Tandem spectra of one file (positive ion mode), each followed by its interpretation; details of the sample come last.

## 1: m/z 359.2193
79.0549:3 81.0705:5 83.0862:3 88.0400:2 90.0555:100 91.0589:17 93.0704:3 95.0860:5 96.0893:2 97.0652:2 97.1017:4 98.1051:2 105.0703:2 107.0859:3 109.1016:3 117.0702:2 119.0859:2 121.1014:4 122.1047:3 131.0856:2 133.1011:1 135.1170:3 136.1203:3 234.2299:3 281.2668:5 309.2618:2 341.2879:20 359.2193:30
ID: Best ion formula, uncertain: C17H31N2O6+. (p = 0.69). tR 652 s.
Peak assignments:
81.0705 = C6H9+
90.0555 = C3H8NO2+
95.0860 = C7H11+
97.1017 = C7H13+
121.1014 = C9H13+
359.2193 = precursor

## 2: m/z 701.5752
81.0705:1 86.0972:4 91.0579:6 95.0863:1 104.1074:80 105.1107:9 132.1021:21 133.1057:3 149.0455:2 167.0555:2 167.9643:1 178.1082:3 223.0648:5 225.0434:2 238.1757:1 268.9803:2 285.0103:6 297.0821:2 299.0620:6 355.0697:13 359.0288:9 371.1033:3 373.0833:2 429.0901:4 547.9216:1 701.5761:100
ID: Best ion formula, uncertain: C40H78NO8+. tR 717 s.

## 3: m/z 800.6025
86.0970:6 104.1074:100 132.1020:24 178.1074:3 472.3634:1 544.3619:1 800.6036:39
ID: Best ion formula, uncertain: C48H82NO8+. tR 618 s.
Peak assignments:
86.0970 = C5H12N+
104.1074 = C5H14NO+
132.1020 = C6H14NO2+
800.6036 = precursor

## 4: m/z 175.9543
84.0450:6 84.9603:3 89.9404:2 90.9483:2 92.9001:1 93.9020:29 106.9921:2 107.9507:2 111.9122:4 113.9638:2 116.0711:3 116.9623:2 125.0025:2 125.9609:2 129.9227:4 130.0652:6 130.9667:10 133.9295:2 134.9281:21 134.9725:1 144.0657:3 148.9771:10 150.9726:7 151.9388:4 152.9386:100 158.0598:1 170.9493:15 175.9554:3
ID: Reads as inorganic or metal-containing ion. (p = 0.80). tR 800 s.

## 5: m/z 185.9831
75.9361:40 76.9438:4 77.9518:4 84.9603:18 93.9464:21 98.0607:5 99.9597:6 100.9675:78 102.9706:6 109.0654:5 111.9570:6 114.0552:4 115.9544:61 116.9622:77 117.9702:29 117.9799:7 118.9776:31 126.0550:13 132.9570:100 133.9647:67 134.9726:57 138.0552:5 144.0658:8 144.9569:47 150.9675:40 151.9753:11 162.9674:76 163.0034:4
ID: Reads as inorganic or metal-containing ion. (p = 0.80). tR 811 s.

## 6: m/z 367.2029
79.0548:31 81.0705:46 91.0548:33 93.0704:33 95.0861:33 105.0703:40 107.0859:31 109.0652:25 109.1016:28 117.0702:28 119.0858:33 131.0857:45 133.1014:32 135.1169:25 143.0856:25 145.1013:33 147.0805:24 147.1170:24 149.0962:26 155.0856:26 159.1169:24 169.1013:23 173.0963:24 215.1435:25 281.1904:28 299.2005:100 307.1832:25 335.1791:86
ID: Precursor loses C2H4O2 to 307.1832. By mass alone: 169.1013 C13H13+, 159.1169 C12H15+, 155.0856 C12H11+, 149.0962 C10H13O+, 147.1170 C11H15+, 145.1013 C11H13+, 143.0856 C11H11+, 135.1169 C10H15+, 133.1014 C10H13+, 131.0857 C10H11+, 119.0858 C9H11+, 117.0702 C9H9+, 109.1016 C8H13+, 109.0652 C7H9O+, 107.0859 C8H11+, 105.0703 C8H9+, 95.0861 C7H11+, 93.0704 C7H9+, 91.0548 C7H7+, 81.0705 C6H9+, 79.0548 C6H7+. Commonly read as 91.0548 (benzyl or tropylium), though other structures fit. Formula: undetermined. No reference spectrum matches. tR 647 s.

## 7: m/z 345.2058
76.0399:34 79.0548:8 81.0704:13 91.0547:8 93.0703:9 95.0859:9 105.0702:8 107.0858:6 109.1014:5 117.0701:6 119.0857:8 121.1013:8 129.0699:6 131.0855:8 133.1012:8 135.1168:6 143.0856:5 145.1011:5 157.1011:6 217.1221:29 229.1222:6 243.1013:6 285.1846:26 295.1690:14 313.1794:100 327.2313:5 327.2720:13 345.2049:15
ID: The ion is C21H29O4+. tR 634 s.

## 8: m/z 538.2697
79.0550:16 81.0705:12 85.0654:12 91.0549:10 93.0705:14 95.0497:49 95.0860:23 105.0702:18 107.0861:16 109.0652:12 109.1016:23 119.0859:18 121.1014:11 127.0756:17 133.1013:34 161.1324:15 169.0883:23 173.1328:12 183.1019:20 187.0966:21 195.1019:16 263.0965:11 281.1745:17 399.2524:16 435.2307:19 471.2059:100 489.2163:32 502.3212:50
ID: By mass alone: 173.1328 C13H17+, 161.1324 C12H17+, 133.1013 C10H13+, 127.0756 C7H11O2+, 121.1014 C9H13+, 119.0859 C9H11+, 109.1016 C8H13+, 109.0652 C7H9O+, 107.0861 C8H11+, 105.0702 C8H9+, 95.0860 C7H11+, 95.0497 C6H7O+, 93.0705 C7H9+, 85.0654 C5H9O+, 81.0705 C6H9+. Formula: undetermined. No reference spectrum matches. tR 662 s.

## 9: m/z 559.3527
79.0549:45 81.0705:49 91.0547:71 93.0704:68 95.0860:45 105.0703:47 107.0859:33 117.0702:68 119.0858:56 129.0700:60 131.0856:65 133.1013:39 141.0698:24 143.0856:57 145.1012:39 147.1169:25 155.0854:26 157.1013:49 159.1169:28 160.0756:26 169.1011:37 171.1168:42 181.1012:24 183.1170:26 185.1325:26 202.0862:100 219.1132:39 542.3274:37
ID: Precursor loses NH3 to 542.3274. Formula candidates: C35H47N2O4+ (100% of fragment height); C27H51N4O6S+ (100% of fragment height). If right, neutral C35H46N2O4, [M+H]+. Assuming C35H47N2O4+: fragments: 542.3274 C35H44NO4+, 219.1132 C12H15N2O2+, 202.0862 C12H12NO2+, 185.1325 C14H17+, 183.1170 C14H15+, 181.1012 C14H13+, 171.1168 C13H15+, 169.1011 C13H13+, 160.0756 C10H10NO+, 159.1169 C12H15+, 157.1013 C12H13+, 155.0854 C12H11+, 147.1169 C11H15+, 145.1012 C11H13+, 143.0856 C11H11+, 141.0698 C11H9+, 133.1013 C10H13+, 131.0856 C10H11+, 129.0700 C10H9+, 119.0858 C9H11+, 117.0702 C9H9+, 107.0859 C8H11+, 105.0703 C8H9+, 95.0860 C7H11+, 93.0704 C7H9+, 91.0547 C7H7+, 81.0705 C6H9+, 79.0549 C6H7+. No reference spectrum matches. tR 603 s.

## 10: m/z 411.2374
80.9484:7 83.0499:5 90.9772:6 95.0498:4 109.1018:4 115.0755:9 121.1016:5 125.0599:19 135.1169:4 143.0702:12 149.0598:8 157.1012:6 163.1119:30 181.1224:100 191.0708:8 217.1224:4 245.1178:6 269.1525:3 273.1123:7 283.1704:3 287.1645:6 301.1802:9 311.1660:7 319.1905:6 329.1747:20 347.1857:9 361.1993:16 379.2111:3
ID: Likely formula C22H34O7 ([M+H]+, ion C22H35O7+). (p = 0.89). tR 802 s.
Peak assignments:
83.0499 = C5H7O+
115.0755 = C6H11O2+
121.1016 = C9H13+
125.0599 = C7H9O2+
143.0702 = C7H11O3+
149.0598 = C9H9O2+
157.1012 = C12H13+
163.1119 = C11H15O+
181.1224 = C11H17O2+
191.0708 = C11H11O3+
301.1802 = C19H25O3+
319.1905 = C19H27O4+
329.1747 = C20H25O4+
347.1857 = C20H27O5+

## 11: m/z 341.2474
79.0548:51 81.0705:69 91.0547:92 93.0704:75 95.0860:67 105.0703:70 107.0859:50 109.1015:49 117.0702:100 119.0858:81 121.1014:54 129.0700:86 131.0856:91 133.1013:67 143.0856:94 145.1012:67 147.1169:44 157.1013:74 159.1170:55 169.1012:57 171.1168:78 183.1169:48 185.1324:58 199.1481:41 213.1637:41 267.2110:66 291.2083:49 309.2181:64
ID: A weak lead: FA 22:6;O methyl ester, C23H34O3, [M+H-H2O]+. (p = 0.57). tR 644 s.
Peak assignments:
79.0548 = C6H7+
81.0705 = C6H9+
91.0547 = C7H7+
93.0704 = C7H9+
95.0860 = C7H11+
105.0703 = C8H9+
107.0859 = C8H11+
109.1015 = C8H13+
117.0702 = C9H9+
119.0858 = C9H11+
121.1014 = C9H13+
129.0700 = C10H9+
131.0856 = C10H11+
133.1013 = C10H13+
143.0856 = C11H11+
145.1012 = C11H13+
147.1169 = C11H15+
157.1013 = C12H13+
159.1170 = C12H15+
169.1012 = C13H13+
171.1168 = C13H15+
183.1169 = C14H15+
185.1324 = C14H17+
199.1481 = C15H19+
213.1637 = C16H21+
267.2110 = C20H27+

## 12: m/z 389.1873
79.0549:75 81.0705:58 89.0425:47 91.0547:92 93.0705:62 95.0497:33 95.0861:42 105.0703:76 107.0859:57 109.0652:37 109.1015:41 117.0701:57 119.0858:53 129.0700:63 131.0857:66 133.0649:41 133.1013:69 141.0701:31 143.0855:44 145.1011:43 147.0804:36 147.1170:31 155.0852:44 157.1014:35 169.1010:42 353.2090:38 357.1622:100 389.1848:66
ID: Precursor loses CH4O to 357.1622. Formula candidates: C22H30O4P+ (91% of fragment height). Assuming C22H30O4P+: assigned ions: 357.1622 C21H26O3P+, 169.1010 C13H13+, 157.1014 C12H13+, 155.0852 C12H11+, 147.1170 C11H15+, 147.0804 C10H11O+, 145.1011 C11H13+, 143.0855 C11H11+, 141.0701 C11H9+, 133.1013 C10H13+, 133.0649 C9H9O+, 131.0857 C10H11+, 129.0700 C10H9+, 119.0858 C9H11+, 117.0701 C9H9+, 109.1015 C8H13+, 109.0652 C7H9O+, 107.0859 C8H11+, 105.0703 C8H9+, 95.0861 C7H11+, 95.0497 C6H7O+, 93.0705 C7H9+, 91.0547 C7H7+, 81.0705 C6H9+, 79.0549 C6H7+. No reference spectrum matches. tR 654 s.

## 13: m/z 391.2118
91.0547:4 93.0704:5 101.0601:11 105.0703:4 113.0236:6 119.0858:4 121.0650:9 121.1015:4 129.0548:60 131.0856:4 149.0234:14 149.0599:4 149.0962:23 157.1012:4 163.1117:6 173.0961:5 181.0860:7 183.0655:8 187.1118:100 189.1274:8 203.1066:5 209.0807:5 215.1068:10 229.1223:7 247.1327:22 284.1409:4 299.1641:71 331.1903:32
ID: Likely formula C22H30O6 ([M+H]+, ion C22H31O6+). (p = 0.81). tR 621 s.
Peak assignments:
91.0547 = C7H7+
93.0704 = C7H9+
101.0601 = C5H9O2+
105.0703 = C8H9+
113.0236 = C5H5O3+
121.0650 = C8H9O+
121.1015 = C9H13+
129.0548 = C6H9O3+
131.0856 = C10H11+
149.0234 = C8H5O3+
149.0599 = C9H9O2+
149.0962 = C10H13O+
157.1012 = C12H13+
163.1117 = C11H15O+
173.0961 = C12H13O+
181.0860 = C10H13O3+
183.0655 = C9H11O4+
187.1118 = C13H15O+
189.1274 = C13H17O+
203.1066 = C13H15O2+
209.0807 = C11H13O4+
215.1068 = C14H15O2+
229.1223 = C15H17O2+
247.1327 = C15H19O3+
299.1641 = C19H23O3+
331.1903 = C20H27O4+

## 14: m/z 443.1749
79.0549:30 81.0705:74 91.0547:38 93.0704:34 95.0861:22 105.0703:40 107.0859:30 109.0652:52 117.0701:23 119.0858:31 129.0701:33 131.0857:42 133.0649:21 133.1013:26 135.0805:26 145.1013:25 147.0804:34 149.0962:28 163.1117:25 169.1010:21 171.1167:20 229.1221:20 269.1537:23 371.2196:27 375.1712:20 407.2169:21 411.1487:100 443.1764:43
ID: Precursor loses CH4O to 411.1487. By mass alone: 171.1167 C13H15+, 163.1117 C11H15O+, 149.0962 C10H13O+, 147.0804 C10H11O+, 145.1013 C11H13+, 135.0805 C9H11O+, 133.1013 C10H13+, 131.0857 C10H11+, 129.0701 C10H9+, 119.0858 C9H11+, 117.0701 C9H9+, 109.0652 C7H9O+, 107.0859 C8H11+, 105.0703 C8H9+, 95.0861 C7H11+, 93.0704 C7H9+, 91.0547 C7H7+, 81.0705 C6H9+, 79.0549 C6H7+. Commonly read as 91.0547 (benzyl or tropylium), though other structures fit. Formula candidates: C22H27N4O4S+ (96% of fragment height). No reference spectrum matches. tR 638 s.

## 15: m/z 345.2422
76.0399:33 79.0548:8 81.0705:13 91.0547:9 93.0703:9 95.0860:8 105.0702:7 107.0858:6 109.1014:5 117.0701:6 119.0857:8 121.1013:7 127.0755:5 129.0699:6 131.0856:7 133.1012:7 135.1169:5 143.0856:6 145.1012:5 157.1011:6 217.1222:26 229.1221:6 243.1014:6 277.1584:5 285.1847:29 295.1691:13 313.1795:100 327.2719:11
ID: The ion is C22H33O3+. Some main peaks are unassigned, so the spectrum may be mixed. tR 634 s.

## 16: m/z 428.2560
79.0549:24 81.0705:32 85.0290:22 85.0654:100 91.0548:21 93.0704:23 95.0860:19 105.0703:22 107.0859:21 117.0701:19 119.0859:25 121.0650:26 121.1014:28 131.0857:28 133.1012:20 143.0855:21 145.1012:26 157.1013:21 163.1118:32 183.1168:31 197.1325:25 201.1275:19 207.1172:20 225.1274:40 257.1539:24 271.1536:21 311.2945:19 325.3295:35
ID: Best ion formula, uncertain: C22H39NO5P+. (p = 0.58). tR 647 s.
Peak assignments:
79.0549 = C6H7+
81.0705 = C6H9+
85.0290 = C4H5O2+
85.0654 = C5H9O+
91.0548 = C7H7+
93.0704 = C7H9+
95.0860 = C7H11+
105.0703 = C8H9+
107.0859 = C8H11+
117.0701 = C9H9+
119.0859 = C9H11+
121.0650 = C8H9O+
121.1014 = C9H13+
131.0857 = C10H11+
133.1012 = C10H13+
143.0855 = C11H11+
145.1012 = C11H13+
157.1013 = C12H13+
163.1118 = C11H15O+
183.1168 = C14H15+
197.1325 = C15H17+
201.1275 = C14H17O+
207.1172 = C16H15+
225.1274 = C16H17O+
311.2945 = C20H39O2+

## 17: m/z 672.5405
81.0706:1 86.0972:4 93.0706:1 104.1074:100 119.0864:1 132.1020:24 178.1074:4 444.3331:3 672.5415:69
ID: Likely formula C38H73NO8 ([M+H]+, ion C38H74NO8+). Likely class: Glycerolipids. (p = 0.99). tR 685 s.
Peak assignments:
86.0972 = C5H12N+
104.1074 = C5H14NO+
132.1020 = C6H14NO2+
178.1074 = C7H16NO4+
672.5415 = precursor

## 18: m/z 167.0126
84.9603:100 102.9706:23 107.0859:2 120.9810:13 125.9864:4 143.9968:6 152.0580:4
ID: Likely calcium adduct ion: CaC5H7N2O2+. (p = 0.89). tR 808 s.

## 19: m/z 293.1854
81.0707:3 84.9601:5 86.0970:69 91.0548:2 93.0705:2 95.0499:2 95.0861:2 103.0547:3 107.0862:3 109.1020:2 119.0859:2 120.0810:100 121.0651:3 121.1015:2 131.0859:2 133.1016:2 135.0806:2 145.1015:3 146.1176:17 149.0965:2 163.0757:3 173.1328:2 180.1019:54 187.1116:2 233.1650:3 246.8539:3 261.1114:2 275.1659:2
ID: Tentatively COC(=O)C(Cc1ccccc1)NC(=O)C(N)CC(C)C or a related isomer (C16H24N2O3, [M+H]+). Likely class: Carboxylic acids and derivatives. (p = 0.53). tR 820 s.
Chance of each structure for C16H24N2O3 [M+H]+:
COC(=O)C(Cc1ccccc1)NC(=O)C(N)CC(C)C: 0.39
not listed: 0.61
Peak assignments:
86.0970 = C5H12N+
146.1176 = C7H16NO2+
180.1019 = C10H14NO2+

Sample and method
Species named by the depositors: Lingulodinium
MS platform: Q Exactive
Method: positive mode
Material: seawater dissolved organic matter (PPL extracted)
Setting: coastal pier, red tide bloom
Title: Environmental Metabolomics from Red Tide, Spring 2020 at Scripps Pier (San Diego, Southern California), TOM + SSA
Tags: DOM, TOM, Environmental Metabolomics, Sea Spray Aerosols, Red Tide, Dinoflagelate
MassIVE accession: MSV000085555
